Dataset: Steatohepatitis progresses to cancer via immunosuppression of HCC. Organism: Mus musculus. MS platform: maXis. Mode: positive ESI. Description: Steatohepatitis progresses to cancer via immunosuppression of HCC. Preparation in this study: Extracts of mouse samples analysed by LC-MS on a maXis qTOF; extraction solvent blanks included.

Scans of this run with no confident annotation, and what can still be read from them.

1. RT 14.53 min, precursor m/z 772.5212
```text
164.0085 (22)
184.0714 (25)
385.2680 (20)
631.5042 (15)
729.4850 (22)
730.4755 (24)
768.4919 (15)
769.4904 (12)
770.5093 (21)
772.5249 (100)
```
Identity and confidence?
Best ion formula, uncertain: C43H76NNaO7P+. Another ion of the same compound would help confirm this.

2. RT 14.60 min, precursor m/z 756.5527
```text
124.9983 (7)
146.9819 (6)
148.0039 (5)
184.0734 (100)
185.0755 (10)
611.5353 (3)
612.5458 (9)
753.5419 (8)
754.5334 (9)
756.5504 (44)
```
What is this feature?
Likely the lipid PC 34:3 (C42H78NO8P, [M+H]+).
Annotated peaks: 184.0734 C5H15NO4P+ | 612.5458 C37H75NO3P+ | 756.5504 precursor

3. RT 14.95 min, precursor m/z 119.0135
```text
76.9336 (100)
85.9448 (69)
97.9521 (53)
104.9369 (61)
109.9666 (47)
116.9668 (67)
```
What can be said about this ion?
Reads as inorganic or metal-containing ion.

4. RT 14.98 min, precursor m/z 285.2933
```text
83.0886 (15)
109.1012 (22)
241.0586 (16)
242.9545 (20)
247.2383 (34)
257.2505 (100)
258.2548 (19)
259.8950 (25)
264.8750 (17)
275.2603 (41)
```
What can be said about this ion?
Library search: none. Formula: undetermined.

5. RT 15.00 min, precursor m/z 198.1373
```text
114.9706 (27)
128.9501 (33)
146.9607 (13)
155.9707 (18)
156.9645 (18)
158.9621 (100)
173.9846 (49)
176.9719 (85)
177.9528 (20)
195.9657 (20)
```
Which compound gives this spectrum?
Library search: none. Formula: undetermined.
